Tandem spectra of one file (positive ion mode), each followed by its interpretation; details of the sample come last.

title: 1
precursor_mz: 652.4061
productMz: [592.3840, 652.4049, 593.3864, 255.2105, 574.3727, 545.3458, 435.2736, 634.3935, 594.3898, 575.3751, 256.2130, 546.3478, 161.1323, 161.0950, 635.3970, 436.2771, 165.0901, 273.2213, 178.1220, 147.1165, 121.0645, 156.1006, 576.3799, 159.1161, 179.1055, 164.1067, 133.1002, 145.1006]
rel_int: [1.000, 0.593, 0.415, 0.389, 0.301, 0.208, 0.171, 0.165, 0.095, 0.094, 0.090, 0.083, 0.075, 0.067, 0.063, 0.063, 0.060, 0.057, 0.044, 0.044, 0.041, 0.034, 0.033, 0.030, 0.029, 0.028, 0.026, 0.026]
ion: ["C33H54NO8+", "C35H58NO10+ (precursor)", null, "C19H27+", "C33H52NO7+", "C32H49O7+", "C25H39O6+", "C35H56NO9+", null, null, null, null, "C12H17+", "C11H13O+", null, null, "C10H13O2+", "C19H29O+", "C11H16NO+", "C11H15+", "C8H9O+", null, null, null, null, null, null, null]
ID: Likely formula C35H57NO10 ([M+H]+, ion C35H58NO10+). Confidence 0.87. Eluted at 4.8 min.
Structure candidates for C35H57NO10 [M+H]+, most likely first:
- CC(=O)OC1CC(CO)CNC12OC1CC3C4CCC5CC(OC6OC(CO)C(O)C(O)C6O)CCC5(C)C4CCC3(C)C1C2C (in silico), p=21%
- none of these, p=79%

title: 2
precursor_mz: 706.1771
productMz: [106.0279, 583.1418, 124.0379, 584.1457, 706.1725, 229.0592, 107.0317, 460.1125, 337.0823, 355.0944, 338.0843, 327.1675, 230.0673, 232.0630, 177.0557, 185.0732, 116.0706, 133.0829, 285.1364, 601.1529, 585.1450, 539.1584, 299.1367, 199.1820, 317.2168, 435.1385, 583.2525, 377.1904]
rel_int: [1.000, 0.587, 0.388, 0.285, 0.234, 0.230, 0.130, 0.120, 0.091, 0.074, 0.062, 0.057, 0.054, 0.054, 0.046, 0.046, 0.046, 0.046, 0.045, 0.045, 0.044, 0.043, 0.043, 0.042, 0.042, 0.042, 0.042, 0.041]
ion: ["C6H4NO+", null, "C6H6NO2+", null, "C36H28N5O11+ (precursor)", "C12H9N2O3+", null, null, null, null, null, null, null, null, "C10H9O3+", null, "C5H10NO2+", null, null, null, null, null, null, null, null, null, null, null]
ID: Tentative composition C36H28N5O11+. Confidence 0.61. Eluted at 5.4 min.
Structure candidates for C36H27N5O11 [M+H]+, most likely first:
- O=C(OCC1OC(OC(=O)c2cccnc2)C(OC(=O)c2cccnc2)C(OC(=O)c2cccnc2)C1OC(=O)c1cccnc1)c1cccnc1 (in silico), p=9%
- O=C(OC1C(O)C(OC(=O)c2cccnc2)C(OC(=O)c2cccnc2)C(OC(=O)c2cccnc2)C1OC(=O)c1cccnc1)c1cccnc1, p=8%
- O=CC(OC(=O)c1cccnc1)C(OC(=O)c1cccnc1)C(OC(=O)c1cccnc1)C(COC(=O)c1cccnc1)OC(=O)c1cccnc1, p=6%
- none of these, p=77%

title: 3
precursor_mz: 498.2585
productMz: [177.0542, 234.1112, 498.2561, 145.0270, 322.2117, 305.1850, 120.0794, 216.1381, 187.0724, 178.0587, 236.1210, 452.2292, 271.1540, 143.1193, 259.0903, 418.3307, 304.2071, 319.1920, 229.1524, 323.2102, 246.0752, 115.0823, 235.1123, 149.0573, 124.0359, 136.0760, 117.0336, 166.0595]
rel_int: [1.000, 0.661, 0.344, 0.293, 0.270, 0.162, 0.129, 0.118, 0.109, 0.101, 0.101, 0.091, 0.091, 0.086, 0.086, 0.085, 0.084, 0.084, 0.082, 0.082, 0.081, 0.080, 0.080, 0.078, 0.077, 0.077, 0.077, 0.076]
ion: ["C10H9O3+", "C13H16NO3+", "C27H36N3O6+ (precursor)", "C9H5O2+", null, "C17H25N2O3+", "C8H10N+", "C14H18NO+", "C7H11N2O4+", null, "C8H18N3O5+", null, "C14H23O5+", null, "C10H15N2O6+", null, "C22H26N+", null, "C11H21N2O3+", "C21H27N2O+", "C13H12NO4+", null, null, null, null, "C8H10NO+", "C8H5O+", "C7H8N3O2+"]
ID: Tentatively Di-feruloyl-spermidine, COc1cc(C=CC(=O)NCCCCNCCCNC(=O)C=Cc2ccc(O)c(OC)c2)ccc1O (C27H35N3O6, [M+H]+). Confidence 0.55. Eluted at 4.1 min.
Structure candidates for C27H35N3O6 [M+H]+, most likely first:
- Di-feruloyl-spermidine, COc1cc(C=CC(=O)NCCCCNCCCNC(=O)C=Cc2ccc(O)c(OC)c2)ccc1O, p=55%
- COc1cc(C=CC(=O)NCCCN(CCCCN)C(=O)C=Cc2ccc(O)c(OC)c2)ccc1O, p=17%
- COc1cc(C=CC(=O)NCCCCN(CCCN)C(=O)C=Cc2ccc(O)c(OC)c2)ccc1O, p=7%
- COc1cc(C=CC(=O)N(CCCCNCCCN)C(=O)C=Cc2ccc(O)c(OC)c2)ccc1O, p=5%
- none of these, p=16%

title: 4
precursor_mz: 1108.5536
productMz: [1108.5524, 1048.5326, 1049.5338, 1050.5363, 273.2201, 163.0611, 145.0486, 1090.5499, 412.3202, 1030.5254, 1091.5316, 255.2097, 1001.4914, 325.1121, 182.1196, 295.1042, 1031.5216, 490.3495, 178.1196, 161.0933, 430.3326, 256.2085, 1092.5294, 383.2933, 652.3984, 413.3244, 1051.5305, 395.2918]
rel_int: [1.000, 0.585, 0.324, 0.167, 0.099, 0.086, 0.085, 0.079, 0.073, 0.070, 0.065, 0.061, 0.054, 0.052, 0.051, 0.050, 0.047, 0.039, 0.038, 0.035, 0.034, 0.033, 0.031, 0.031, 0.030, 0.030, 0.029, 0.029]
ion: ["C52H86NO24+ (precursor)", "C50H82NO22+", null, null, "C19H29O+", "C6H11O5+", "C6H9O4+", "C52H84NO23+", "C27H42NO2+", "C50H80NO21+", "C52H83O24+", "C19H27+", "C49H77O21+", "C12H21O10+", null, null, "C47H83O24+", null, null, null, "C27H44NO3+", null, null, "C26H39O2+", "C35H58NO10+", null, "C50H83O23+", "C27H39O2+"]
ID: [M+H]+ of C52H85NO24; a weak lead is CC(=O)OC1C(C)CNC2C(C)C3C(CC4C5CCC6CC(OC7OC(CO)C(OC8OC(CO)C(O)C(OC9OCC(O)C(O)C9O)C8OC8OC(CO)C(O)C(O)C8O)C(O)C7O)CCC6(C)C5CCC43C)OC21O or something close to it. Likely class: Steroids and steroid derivatives. This scan alone may not settle the call. Confidence 0.65. Eluted at 4.8 min.
Structure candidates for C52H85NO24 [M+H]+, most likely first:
- CC(=O)OC1C(C)CNC2C(C)C3C(CC4C5CCC6CC(OC7OC(CO)C(OC8OC(CO)C(O)C(OC9OCC(O)C(O)C9O)C8OC8OC(CO)C(O)C(O)C8O)C(O)C7O)CCC6(C)C5CCC43C)OC21O, p=14%
- CC(=O)OC1CC(CO)CNC12OC1CC3C4CCC5CC(OC6OC(CO)C(OC7OC(CO)C(O)C(OC8OCC(O)C(O)C8O)C7OC7OC(CO)C(O)C(O)C7O)C(O)C6O)CCC5(C)C4CCC3(C)C1C2C (in silico), p=4%
- none of these, p=82%

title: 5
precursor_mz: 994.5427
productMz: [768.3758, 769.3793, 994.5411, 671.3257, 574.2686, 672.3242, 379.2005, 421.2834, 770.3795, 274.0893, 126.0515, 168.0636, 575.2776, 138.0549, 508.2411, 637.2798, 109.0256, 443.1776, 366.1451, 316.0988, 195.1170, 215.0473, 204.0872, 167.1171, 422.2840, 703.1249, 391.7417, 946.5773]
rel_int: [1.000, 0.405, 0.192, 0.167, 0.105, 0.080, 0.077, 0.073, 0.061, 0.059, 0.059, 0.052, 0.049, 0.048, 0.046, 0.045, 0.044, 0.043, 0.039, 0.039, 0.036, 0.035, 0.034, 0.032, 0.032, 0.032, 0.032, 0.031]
ion: [null, null, "C46H76N9O15+ (precursor)", null, null, null, null, null, null, null, null, null, null, "C7H8NO2+", null, null, null, null, null, null, null, null, null, null, null, null, null, null]
ID: Tentative composition C46H76N9O15+. Confidence 0.66. Eluted at 4.4 min.

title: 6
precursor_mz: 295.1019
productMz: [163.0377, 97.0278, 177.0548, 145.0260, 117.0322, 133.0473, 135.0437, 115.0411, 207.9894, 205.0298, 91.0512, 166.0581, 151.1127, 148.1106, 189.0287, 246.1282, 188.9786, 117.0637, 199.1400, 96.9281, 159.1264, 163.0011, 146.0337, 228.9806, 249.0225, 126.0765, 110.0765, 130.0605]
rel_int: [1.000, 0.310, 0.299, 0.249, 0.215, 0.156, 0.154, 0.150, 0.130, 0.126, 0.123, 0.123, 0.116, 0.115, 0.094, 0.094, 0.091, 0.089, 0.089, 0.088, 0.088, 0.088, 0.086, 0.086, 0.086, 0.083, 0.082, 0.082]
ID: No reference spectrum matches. No formula scored well. Neutral losses: C5H7NO3 to 166.0581, C6H10O5 to 133.0473. Fragments with one fitting formula: 151.1127 C10H15O+, 117.0637 C4H9N2O2+. Eluted at 4.8 min.

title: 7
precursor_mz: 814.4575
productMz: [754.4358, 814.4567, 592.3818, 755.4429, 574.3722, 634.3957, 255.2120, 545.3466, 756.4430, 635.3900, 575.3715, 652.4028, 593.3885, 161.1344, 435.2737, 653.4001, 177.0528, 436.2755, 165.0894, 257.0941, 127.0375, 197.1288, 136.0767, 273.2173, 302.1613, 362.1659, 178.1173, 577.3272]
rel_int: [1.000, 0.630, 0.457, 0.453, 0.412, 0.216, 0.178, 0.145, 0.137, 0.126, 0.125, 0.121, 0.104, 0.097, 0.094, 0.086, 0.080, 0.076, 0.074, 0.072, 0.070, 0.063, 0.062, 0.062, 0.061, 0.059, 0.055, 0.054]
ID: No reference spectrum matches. No formula scored well. Neutral losses: C2H4O2 to 754.4358, C6H10O5 to 652.4028, C6H12O6 to 634.3957. Eluted at 4.5 min.

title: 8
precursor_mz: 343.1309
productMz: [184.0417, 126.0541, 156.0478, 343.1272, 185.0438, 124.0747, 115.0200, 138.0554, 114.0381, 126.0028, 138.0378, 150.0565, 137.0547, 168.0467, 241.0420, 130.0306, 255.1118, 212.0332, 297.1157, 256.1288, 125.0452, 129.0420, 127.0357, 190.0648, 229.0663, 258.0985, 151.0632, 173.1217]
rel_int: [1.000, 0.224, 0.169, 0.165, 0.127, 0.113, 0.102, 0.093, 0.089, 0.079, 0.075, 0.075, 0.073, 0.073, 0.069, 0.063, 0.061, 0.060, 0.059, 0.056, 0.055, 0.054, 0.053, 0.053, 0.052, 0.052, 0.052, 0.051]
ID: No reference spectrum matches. Formula candidates: C15H23N2O5S+ 0.13. Eluted at 4.7 min.

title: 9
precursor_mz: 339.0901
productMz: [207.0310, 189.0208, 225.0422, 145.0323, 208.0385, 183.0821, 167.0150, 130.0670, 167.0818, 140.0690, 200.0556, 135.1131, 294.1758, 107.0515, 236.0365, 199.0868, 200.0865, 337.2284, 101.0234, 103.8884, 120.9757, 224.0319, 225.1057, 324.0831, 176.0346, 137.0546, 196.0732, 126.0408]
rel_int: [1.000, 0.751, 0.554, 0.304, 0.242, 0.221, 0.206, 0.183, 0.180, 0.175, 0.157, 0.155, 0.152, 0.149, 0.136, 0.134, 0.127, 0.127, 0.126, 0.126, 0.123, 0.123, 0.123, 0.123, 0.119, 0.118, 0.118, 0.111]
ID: Reads as siloxane background ion. This scan alone may not settle the call. Confidence 0.93. Eluted at 4.9 min.

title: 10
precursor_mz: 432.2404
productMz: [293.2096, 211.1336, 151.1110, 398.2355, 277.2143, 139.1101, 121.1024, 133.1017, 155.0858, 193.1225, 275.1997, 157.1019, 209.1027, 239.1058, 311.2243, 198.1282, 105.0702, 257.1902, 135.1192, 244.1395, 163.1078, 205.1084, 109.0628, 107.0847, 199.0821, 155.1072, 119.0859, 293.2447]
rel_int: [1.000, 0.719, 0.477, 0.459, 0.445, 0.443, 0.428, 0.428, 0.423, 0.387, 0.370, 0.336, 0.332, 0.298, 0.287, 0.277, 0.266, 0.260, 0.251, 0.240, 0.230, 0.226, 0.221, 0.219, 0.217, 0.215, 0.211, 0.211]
ion: ["C18H29O3+", "C12H19O3+", "C10H15O+", null, "C18H29O2+", "C9H15O+", "C9H13+", "C10H13+", "C12H11+", "C12H17O2+", "C18H27O2+", "C12H13+", "C8H17O6+", "C16H15O2+", null, "C14H16N+", "C8H9+", "C18H25O+", null, null, null, null, "C7H9O+", "C8H11+", null, "C9H15O2+", "C9H11+", null]
ID: Tentative composition C24H34NO6+. The call may need more than this one scan. Confidence 0.62. Eluted at 5.5 min.

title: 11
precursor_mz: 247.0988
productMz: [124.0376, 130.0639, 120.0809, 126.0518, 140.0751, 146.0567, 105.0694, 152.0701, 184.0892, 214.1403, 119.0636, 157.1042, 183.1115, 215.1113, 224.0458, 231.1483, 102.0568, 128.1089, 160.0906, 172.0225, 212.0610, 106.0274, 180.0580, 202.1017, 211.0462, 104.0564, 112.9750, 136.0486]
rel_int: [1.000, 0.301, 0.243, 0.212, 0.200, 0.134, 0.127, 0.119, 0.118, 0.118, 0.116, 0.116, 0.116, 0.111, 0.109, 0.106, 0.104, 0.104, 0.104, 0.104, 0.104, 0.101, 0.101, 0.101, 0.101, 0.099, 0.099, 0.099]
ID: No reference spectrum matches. No formula scored well. Neutral losses: H2O + NH3 to 212.0610. Fragments with one fitting formula: 120.0809 C8H10N+. Eluted at 4.0 min.

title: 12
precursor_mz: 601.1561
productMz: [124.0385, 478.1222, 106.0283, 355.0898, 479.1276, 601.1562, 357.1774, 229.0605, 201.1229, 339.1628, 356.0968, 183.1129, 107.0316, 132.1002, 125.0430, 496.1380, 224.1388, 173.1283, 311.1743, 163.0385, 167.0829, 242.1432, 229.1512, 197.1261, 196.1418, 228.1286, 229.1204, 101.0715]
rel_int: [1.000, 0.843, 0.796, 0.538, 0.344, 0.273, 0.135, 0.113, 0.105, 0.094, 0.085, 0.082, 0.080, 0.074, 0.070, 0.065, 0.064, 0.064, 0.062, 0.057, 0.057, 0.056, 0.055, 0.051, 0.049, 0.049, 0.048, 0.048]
ion: ["C6H6NO2+", null, "C6H4NO+", null, null, "C30H25N4O10+ (precursor)", null, "C12H9N2O3+", null, "C22H19N4+", null, null, null, null, null, null, null, null, null, "C9H7O3+", null, null, null, null, null, null, "C15H17O2+", "C4H9N2O+"]
ID: Likely Nicofuranose, O=C(OCC1OC(O)(COC(=O)c2cccnc2)C(OC(=O)c2cccnc2)C1OC(=O)c1cccnc1)c1cccnc1 or a close isomer (C30H24N4O10, [M+H]+). Likely class: Carboxylic acids and derivatives. Confidence 0.71. Eluted at 4.3 min.
Structure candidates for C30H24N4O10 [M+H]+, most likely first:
- Nicofuranose, O=C(OCC1OC(O)(COC(=O)c2cccnc2)C(OC(=O)c2cccnc2)C1OC(=O)c1cccnc1)c1cccnc1, p=36%
- O=C(OC1C(O)C(O)C(OC(=O)c2cccnc2)C(OC(=O)c2cccnc2)C1OC(=O)c1cccnc1)c1cccnc1, p=8%
- O=C(OCC1OC(OC(=O)c2cccnc2)C(OC(=O)c2cccnc2)C(OC(=O)c2cccnc2)C1O)c1cccnc1 (in silico), p=3%
- O=C(OCC1OC(OC(=O)c2cccnc2)C(O)C(OC(=O)c2cccnc2)C1OC(=O)c1cccnc1)c1cccnc1 (in silico), p=3%
- none of these, p=50%

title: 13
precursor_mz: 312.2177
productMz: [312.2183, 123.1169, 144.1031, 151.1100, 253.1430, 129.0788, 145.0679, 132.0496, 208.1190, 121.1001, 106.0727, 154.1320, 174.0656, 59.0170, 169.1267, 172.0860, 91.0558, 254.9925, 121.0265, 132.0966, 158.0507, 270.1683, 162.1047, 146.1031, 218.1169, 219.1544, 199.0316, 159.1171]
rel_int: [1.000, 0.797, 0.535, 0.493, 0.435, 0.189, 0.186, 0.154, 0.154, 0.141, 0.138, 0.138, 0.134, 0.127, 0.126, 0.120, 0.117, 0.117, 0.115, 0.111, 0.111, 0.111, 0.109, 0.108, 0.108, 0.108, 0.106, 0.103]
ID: Tentative composition C17H30NO4+. Eluted at 5.0 min.

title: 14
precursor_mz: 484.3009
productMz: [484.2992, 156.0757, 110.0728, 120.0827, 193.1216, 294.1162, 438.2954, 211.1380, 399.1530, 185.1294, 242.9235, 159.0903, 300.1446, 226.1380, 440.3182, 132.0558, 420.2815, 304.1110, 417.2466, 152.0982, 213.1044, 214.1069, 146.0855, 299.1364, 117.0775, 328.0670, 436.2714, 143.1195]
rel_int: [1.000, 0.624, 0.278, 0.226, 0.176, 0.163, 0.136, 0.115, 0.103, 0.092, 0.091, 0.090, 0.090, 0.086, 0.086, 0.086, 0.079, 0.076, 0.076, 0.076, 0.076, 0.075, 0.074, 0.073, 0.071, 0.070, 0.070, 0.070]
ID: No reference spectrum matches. No formula scored well. Neutral losses: CH2O2 to 438.2954, CH2O2 + H2O to 420.2815. Eluted at 5.1 min.

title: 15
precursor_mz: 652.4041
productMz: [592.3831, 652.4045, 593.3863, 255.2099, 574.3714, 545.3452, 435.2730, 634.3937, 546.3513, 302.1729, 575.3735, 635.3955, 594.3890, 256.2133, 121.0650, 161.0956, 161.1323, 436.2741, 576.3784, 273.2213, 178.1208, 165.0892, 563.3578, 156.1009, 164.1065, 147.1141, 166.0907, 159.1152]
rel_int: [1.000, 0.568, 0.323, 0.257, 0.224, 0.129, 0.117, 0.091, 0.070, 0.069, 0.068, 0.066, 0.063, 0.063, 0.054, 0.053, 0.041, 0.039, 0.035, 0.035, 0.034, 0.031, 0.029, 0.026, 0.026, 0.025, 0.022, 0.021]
ion: ["C33H54NO8+", "C35H58NO10+ (precursor)", null, "C19H27+", "C33H52NO7+", "C32H49O7+", "C25H39O6+", "C35H56NO9+", null, "C18H24NO3+", null, null, null, null, "C8H9O+", "C11H13O+", "C12H17+", null, null, null, null, null, null, null, null, null, null, null]
ID: Likely formula C35H57NO10 ([M+H]+, ion C35H58NO10+). Confidence 0.86. Eluted at 4.8 min.
Structure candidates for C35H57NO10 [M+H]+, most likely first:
- CC(=O)OC1CC(CO)CNC12OC1CC3C4CCC5CC(OC6OC(CO)C(O)C(O)C6O)CCC5(C)C4CCC3(C)C1C2C (in silico), p=21%
- none of these, p=79%

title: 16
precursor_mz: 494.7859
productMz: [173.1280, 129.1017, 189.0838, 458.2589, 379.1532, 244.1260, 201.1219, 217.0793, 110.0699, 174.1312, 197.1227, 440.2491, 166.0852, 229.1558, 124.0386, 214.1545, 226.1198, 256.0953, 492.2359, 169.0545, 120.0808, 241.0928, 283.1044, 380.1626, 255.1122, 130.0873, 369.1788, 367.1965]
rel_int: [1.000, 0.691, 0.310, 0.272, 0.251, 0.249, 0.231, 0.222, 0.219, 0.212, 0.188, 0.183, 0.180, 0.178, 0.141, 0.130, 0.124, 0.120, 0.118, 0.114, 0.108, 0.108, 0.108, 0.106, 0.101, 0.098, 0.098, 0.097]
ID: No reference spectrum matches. No formula scored well. Fragments with one fitting formula: 130.0873 C6H12NO2+, 120.0808 C8H10N+. Eluted at 4.0 min.

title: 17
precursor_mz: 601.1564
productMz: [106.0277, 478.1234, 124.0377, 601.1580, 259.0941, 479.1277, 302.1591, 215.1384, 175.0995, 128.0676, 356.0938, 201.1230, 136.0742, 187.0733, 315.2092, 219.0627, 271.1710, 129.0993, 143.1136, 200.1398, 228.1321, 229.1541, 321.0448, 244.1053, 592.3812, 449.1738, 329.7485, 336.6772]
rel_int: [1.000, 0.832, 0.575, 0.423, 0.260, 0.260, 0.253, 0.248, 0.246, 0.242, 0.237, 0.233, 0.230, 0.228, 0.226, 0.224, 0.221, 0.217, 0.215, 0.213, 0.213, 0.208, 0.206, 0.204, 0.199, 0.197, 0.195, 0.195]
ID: [M+H]+ of C30H24N4O10; a weak lead is Nicofuranose, O=C(OCC1OC(O)(COC(=O)c2cccnc2)C(OC(=O)c2cccnc2)C1OC(=O)c1cccnc1)c1cccnc1 or something close to it. Eluted at 4.8 min.

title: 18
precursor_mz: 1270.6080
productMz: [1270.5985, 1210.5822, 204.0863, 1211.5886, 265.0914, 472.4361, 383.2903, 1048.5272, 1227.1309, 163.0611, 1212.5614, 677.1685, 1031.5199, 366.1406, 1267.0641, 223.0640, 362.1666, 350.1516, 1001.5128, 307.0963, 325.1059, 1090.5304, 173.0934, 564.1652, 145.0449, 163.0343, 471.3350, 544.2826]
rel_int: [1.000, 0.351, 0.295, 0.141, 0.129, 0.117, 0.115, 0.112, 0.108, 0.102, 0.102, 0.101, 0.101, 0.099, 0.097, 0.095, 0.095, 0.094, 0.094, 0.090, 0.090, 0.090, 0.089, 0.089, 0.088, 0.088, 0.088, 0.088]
ion: ["C58H96NO29+ (precursor)", "C56H92NO27+", "C8H14NO5+", null, "C10H17O8+", "C28H58NO4+", "C26H39O2+", null, null, "C6H11O5+", "C55H90NO28+", null, "C47H83O24+", "C14H24NO10+", null, null, "C12H28NO11+", "C25H20NO+", "C46H81O23+", "C19H15O4+", "C19H17O5+", null, null, null, null, null, "C26H47O7+", null]
ID: [M+H]+ of C58H95NO29; a weak lead is Esculeoside A, CC(=O)OC1CC(COC2OC(CO)C(O)C(O)C2O)CNC12OC1CC3C4CCC5CC(OC6OC(CO)C(OC7OC(CO)C(O)C(OC8OCC(O)C(O)C8O)C7OC7OC(CO)C(O)C(O)C7O)C(O)C6O)CCC5(C)C4CCC3(C)C1C2C or something close to it. Confidence 0.67. Eluted at 4.5 min.
Structure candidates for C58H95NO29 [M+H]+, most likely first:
- Esculeoside A, CC(=O)OC1CC(COC2OC(CO)C(O)C(O)C2O)CNC12OC1CC3C4CCC5CC(OC6OC(CO)C(OC7OC(CO)C(O)C(OC8OCC(O)C(O)C8O)C7OC7OC(CO)C(O)C(O)C7O)C(O)C6O)CCC5(C)C4CCC3(C)C1C2C, p=67%
- none of these, p=33%

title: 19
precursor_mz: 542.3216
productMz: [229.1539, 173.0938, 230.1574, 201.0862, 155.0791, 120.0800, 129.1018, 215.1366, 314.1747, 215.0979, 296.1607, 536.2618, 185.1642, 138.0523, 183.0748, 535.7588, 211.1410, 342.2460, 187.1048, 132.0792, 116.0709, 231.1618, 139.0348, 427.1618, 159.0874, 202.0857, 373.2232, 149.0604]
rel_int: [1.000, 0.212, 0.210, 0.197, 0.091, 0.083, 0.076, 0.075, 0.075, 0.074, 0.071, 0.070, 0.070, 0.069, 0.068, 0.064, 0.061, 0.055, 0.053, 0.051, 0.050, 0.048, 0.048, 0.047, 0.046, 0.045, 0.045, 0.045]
ion: ["C11H21N2O3+", null, null, "C8H13N2O4+", null, "C8H10N+", "C6H13N2O+", null, null, "C4H15N4O6+", null, null, "C10H21N2O+", null, "C8H11N2O3+", null, null, "C16H32N5O3+", null, "C9H10N+", "C5H10NO2+", null, "C2H7N2O5+", null, "C5H11N4O2+", "C12H12NO2+", null, "C9H9O2+"]
ID: Likely formula C25H43N5O8 ([M+H]+, ion C25H44N5O8+). Likely class: Polypeptides. This scan alone may not settle the call. Confidence 0.92. Eluted at 4.1 min.

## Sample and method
The study covers: Homo sapiens, Rattus norvegicus
Mass spectrometer: maXis
Preparation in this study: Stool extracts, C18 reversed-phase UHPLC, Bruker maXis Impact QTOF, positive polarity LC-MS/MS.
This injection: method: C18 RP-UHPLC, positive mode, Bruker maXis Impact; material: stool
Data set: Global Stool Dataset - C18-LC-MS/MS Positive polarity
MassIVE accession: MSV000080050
